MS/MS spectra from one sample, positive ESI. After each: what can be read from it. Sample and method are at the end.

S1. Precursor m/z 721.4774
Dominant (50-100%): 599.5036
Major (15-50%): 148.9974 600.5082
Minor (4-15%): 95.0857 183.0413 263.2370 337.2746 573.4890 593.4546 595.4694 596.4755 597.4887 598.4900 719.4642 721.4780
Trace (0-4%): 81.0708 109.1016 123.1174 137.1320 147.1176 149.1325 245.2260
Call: Fragment formulas: 337.2746 C21H37O3+, 263.2370 C18H31O+, 148.9974 C2H7NaO4P+, 95.0857 C7H11+. Ion formula probably C39H71NaO8P+. RT 10.7 min.

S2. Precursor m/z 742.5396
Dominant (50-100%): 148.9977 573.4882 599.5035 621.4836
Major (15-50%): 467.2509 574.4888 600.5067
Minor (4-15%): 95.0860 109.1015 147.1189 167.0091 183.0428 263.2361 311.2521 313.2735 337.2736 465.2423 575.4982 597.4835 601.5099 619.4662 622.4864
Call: Main product ions: 621.4836 C34H70O7P+, 599.5035 C39H67O4+, 573.4882 C37H65O4+. [M+NH4]+ of C41H73O8P; a weak lead is CCCCCC=CCC=CCCCCCCCC(=O)OCC(COP(=O)(O)OCC)OC(=O)CCCCCCCC=CCC=CCCCCC or something close to it. RT 10.9 min.
Ranked candidates for C41H73O8P [M+NH4]+: CCCCCC=CCC=CCCCCCCCC(=O)OCC(COP(=O)(O)OCC)OC(=O)CCCCCCCC=CCC=CCCCCC 0.61; CCCC=CCC=CCCCCCCCC(=O)OCC(COP(=O)(O)OCC)OC(=O)CCCCCCCCCC=CCC=CCCCCC 0.03; none of these 0.36

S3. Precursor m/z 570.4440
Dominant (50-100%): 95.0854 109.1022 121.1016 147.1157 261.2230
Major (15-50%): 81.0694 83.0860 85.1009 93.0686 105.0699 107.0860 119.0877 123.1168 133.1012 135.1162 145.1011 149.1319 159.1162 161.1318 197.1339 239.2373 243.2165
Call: Fragments with one fitting formula: 145.1011 C11H13+, 133.1012 C10H13+, 123.1168 C9H15+, 121.1016 C9H13+, 105.0699 C8H9+, 95.0854 C7H11+, 85.1009 C6H13+, 81.0694 C6H9+. No confident formula. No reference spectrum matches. RT 11.2 min.

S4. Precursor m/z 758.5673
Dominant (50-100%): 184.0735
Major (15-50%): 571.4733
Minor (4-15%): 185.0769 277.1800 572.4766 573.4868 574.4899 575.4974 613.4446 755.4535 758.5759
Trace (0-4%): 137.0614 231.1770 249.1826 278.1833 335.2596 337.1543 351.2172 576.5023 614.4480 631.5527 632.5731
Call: Ion formula probably C40H82NNaO8P+. This ion alone may not settle the call. RT 9.4 min.

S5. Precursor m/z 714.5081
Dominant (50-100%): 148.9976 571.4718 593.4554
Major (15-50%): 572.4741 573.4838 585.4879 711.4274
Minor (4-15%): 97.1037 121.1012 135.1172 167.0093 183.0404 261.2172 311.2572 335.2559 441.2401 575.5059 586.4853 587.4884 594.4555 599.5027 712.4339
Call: Ion formula probably C39H73NO8P+. This ion alone may not settle the call. RT 10.6 min.

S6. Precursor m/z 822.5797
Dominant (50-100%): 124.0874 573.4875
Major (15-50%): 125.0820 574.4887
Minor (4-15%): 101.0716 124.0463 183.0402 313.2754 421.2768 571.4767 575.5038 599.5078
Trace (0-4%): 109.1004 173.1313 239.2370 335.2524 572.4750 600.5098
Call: Fragments with one fitting formula: 125.0820 C5H9N4+, 124.0874 C6H10N3+. No confident formula. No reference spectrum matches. RT 11.0 min.

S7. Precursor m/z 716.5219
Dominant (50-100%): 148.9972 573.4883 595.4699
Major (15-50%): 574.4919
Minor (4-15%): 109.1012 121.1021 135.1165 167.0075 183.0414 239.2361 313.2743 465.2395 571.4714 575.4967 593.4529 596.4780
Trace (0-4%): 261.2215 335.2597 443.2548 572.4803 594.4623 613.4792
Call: Assigned ions: 595.4699 C32H68O7P+, 593.4529 C32H66O7P+, 573.4883 C37H65O4+, 571.4714 C37H63O4+, 183.0414 C5H12O5P+, 121.1021 C9H13+. Ion formula probably C39H75NO8P+. RT 10.9 min.
Ranked candidates for C39H71O8P [M+NH4]+: CCC=CCC=CCC=CCCCCCCCC(=O)OC(COC(=O)CCCCCCCCCCCCCCC)COP(=O)(O)OCC 0.30; none of these 0.70

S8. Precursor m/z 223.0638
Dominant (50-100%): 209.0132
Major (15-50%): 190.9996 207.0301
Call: Likely metal adduct ion. RT 5.5 min.

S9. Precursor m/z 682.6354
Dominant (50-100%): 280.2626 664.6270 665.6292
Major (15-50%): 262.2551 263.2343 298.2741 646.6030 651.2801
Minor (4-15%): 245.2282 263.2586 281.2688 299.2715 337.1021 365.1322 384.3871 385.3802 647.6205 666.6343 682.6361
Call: Main product ions: 298.2741 C18H36NO2+, 280.2626 C18H34NO+. Ion formula C42H84NO5+; adduct and structure open. RT 9.3 min.

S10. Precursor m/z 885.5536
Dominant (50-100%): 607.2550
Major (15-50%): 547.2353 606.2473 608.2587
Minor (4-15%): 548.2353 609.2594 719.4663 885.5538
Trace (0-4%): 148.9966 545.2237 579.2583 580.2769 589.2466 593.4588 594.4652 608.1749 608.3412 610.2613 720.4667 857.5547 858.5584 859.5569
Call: C55H73N4O6+; most likely C55H72N4O6 as [M+H]+. No structure assigned. Class: Tetrapyrroles and derivatives. RT 10.4 min.
Ranked candidates for C55H72N4O6 [M+H]+: C=CC1=C(C)C2=NC1=CC1=NC(=C(CC)C1=CO)C=c1[nH]c3c(c1C)C(=O)C(C(=O)OC)C=3C1=NC(=C2)C(C)C1CCC(=O)OCC=C(C)CCCC(C)CCCC(C)CCCC(C)C 0.30; C=CC1=C(C)C2=NC1=CC1=NC(=CC3=NC4=C(C5=NC(=C2)C(C)C5CCC(=O)OCC=C(C)CCCC(C)CCCC(C)CCCC(C)C)C(O)(C(=O)OC)C(=O)C4=C3C)C(CC)=C1C 0.07; C=CC1=C2C=C3N=C(C=c4[nH]c5c(c4C)C(=O)C(C(=O)OC)C=5C4=NC(=CC(=N2)C1=CO)C(C)C4CCC(=O)OCC=C(C)CCCC(C)CCCC(C)CCCC(C)C)C(CC)=C3C 0.04; none of these 0.59

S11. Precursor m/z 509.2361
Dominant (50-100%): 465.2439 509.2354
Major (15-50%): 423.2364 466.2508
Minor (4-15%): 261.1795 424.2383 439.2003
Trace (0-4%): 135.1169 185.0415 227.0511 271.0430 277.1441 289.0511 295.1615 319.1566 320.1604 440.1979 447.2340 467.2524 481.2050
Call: Mass differences fit C3H2O3 to 423.2364. Assigned ions: 447.2340 C23H36NaO7+, 423.2364 C21H36NaO7+, 277.1441 C16H21O4+. C24H38NaO10+; most likely C24H38O10 as [M+Na]+. No structure assigned. RT 5.6 min.

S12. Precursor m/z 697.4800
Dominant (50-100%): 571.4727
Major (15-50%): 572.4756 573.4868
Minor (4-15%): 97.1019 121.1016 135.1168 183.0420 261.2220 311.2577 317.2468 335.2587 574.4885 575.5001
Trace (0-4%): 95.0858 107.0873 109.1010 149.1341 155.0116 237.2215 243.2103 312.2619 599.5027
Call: Fragment formulas: 573.4868 C37H65O4+, 571.4727 C37H63O4+. [M+H]+ of C39H69O8P; a weak lead is CCC=CCC=CCC=CCCCCCCCC(=O)OC(COC(=O)CCCCCCCC=CCCCCCC)COP(=O)(O)OCC or something close to it. RT 9.9 min.
Ranked candidates for C39H69O8P [M+H]+: CCC=CCC=CCC=CCCCCCCCC(=O)OC(COC(=O)CCCCCCCC=CCCCCCC)COP(=O)(O)OCC 0.25; CCC=CCC=CCC=CCCCCCCCC(=O)OCC(COP(=O)(O)OCC)OC(=O)CCCCCCCC=CCCCCCC (in silico) 0.05; none of these 0.70

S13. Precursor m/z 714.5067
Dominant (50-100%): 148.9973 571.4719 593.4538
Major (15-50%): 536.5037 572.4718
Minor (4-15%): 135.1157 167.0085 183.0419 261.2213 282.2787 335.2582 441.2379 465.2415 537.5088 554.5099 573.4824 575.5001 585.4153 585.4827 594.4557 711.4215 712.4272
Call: Tentatively the lipid PE 34:3 (C39H72NO8P, [M+H]+). This spectrum alone may not be enough to confirm it. RT 10.2 min.

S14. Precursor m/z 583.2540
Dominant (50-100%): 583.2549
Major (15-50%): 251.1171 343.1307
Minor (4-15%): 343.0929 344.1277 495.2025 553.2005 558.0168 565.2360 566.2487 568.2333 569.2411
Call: Fragments: 569.2411 C32H33N4O6+, 344.1277 C22H18NO3+, 251.1171 C16H15N2O+. Ion formula probably C33H35N4O6+. RT 6.0 min.
Ranked candidates for C33H34N4O6 [M+H]+: C=CC1=C(C)C(=O)NC1=Cc1[nH]c(C=c2[nH]c(=CC3=NC(=O)C(C)=C3CCC(=O)O)c(CCC(=O)O)c2C)c(C=C)c1C 0.16; C=CC1=C(C)C(=O)NC1=CC1=NC2=Cc3c(C)c(CCC(=O)O)c(C=C4NC(=O)C(C)=C4CCC(=O)O)n3CCC2=C1C 0.09; C=CC1=C(C)C(=Cc2[nH]c(C=c3[nH]c(=CC4=NC(=O)C(C)=C4CCC(=O)O)c(CCC(=O)O)c3C)c(C)c2C=C)NC1=O (in silico) 0.03; none of these 0.72

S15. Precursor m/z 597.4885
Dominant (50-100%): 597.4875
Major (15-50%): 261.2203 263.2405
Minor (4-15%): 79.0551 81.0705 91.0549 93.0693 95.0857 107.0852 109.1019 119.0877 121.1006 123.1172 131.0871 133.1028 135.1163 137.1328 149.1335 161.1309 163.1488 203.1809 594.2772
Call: Peaks explained: 121.1006 C9H13+, 109.1019 C8H13+, 95.0857 C7H11+, 93.0693 C7H9+. Ion formula probably C39H65O4+. RT 9.1 min.

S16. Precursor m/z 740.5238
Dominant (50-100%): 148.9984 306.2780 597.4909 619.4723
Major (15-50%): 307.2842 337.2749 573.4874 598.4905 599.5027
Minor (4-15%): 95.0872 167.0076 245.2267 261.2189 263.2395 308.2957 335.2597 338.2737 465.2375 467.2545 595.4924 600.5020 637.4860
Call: Mass differences fit C2H8NO4P to 599.5027. Assigned ions: 599.5027 C39H67O4+, 573.4874 C37H65O4+. Ion formula probably C41H75NO8P+. RT 8.7 min.

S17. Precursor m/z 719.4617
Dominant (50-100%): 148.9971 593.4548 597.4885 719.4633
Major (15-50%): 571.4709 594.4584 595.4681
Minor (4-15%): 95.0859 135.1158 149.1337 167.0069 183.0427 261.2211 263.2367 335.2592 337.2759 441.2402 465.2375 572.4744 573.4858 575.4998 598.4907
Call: Fragment formulas: 595.4681 C37H64NaO4+, 465.2375 C23H39NaO6P+, 441.2402 C23H38O6P+, 148.9971 C2H7NaO4P+. C39H69NaO8P+; most likely C39H69O8P as [M+Na]+. No structure assigned. Class: Glycerophospholipids. RT 10.5 min.
Ranked candidates for C39H69O8P [M+Na]+: CCC=CCC=CCC=CCCCCCCCC(=O)OC(COC(=O)CCCCCCCC=CCCCCCC)COP(=O)(O)OCC 0.30; CCC=CCC=CCC=CCCCCCCCCCC(=O)OC(COC(=O)CCCCCCCC=CCCCC)COP(=O)(O)OCC 0.04; CCC=CCC=CCC=CCCCCCCCC(=O)OCC(COP(=O)(O)OCC)OC(=O)CCCCCCCC=CCCCCCC (in silico) 0.04; none of these 0.62

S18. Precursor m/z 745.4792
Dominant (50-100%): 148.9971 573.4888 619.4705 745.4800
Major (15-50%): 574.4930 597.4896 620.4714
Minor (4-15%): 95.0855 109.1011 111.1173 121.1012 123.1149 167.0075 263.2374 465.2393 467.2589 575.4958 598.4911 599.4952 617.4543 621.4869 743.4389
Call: Assigned ions: 621.4869 C39H66NaO4+, 573.4888 C37H65O4+, 465.2393 C25H38O6P+, 263.2374 C18H31O+, 148.9971 C2H7NaO4P+, 95.0855 C7H11+. C41H71NaO8P+; most likely C41H71O8P as [M+Na]+. No structure assigned. RT 8.5 min.
Ranked candidates for C41H71O8P [M+Na]+: CCC=CCC=CCC=CCCCCCCCC(=O)OC(COC(=O)CCCCCCCC=CCC=CCCCCC)COP(=O)(O)OCC 0.30; CCC=CCC=CCC=CCCCCCCCCCC(=O)OC(COC(=O)CCCCCCCC=CCC=CCCC)COP(=O)(O)OCC 0.03; none of these 0.67

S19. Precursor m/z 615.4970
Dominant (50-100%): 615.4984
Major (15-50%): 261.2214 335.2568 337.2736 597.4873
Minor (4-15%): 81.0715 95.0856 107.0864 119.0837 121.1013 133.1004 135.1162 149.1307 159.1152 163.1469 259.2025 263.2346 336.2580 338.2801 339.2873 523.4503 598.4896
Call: Fragments: 597.4873 C39H65O4+, 337.2736 C21H37O3+, 261.2214 C18H29O+, 135.1162 C10H15+, 133.1004 C10H13+, 95.0856 C7H11+. Ion formula C39H67O5+; adduct and structure open. Class: Glycerolipids. RT 9.9 min.

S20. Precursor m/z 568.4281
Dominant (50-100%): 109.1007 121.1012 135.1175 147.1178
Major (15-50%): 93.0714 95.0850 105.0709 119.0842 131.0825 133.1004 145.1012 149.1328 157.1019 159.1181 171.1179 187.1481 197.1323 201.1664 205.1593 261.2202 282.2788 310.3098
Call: Fragments with one fitting formula: 149.1328 C11H17+, 145.1012 C11H13+, 121.1012 C9H13+, 109.1007 C8H13+. No confident formula. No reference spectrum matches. RT 10.4 min.

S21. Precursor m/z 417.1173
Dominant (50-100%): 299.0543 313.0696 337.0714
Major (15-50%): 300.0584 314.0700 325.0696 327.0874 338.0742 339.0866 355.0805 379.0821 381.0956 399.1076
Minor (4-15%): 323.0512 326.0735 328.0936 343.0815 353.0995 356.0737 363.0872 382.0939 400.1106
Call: Mass differences fit H2O to 399.1076, 2 H2O to 381.0956. Assigned ions: 355.0805 C19H15O7+, 339.0866 C19H15O6+, 337.0714 C19H13O6+, 299.0543 C16H11O6+. [M+H]+ of C21H20O9; a weak lead is CC1OC(c2c(O)cc(O)c3c(=O)cc(-c4ccc(O)c(O)c4)oc23)CC(O)C1O or something close to it. Class: Flavonoids. RT 4.7 min.
Ranked candidates for C21H20O9 [M+H]+: CC1OC(c2c(O)cc(O)c3c(=O)cc(-c4ccc(O)c(O)c4)oc23)CC(O)C1O 0.13; CC1OC(c2c(O)cc3oc(-c4ccc(O)c(O)c4)cc(=O)c3c2O)CC(O)C1O 0.04; none of these 0.83

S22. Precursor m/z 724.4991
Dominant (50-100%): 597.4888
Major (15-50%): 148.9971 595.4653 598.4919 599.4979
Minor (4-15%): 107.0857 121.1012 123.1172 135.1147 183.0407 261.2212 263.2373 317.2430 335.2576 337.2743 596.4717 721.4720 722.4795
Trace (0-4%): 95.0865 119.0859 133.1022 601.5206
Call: Ion formula probably C40H70NO10+. This spectrum alone may not be enough to confirm it. RT 10.5 min.

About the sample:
Source given for the study: food metagenome
Instrument: maXis
Preparation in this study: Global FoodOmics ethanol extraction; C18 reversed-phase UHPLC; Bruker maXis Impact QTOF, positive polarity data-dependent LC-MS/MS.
Sample metadata: material: mushroom plant leaf; extract: ethanol; method: C18 RP-UHPLC, positive mode, Bruker maXis Impact; setting: food; food type: Mushroom_plant
Study: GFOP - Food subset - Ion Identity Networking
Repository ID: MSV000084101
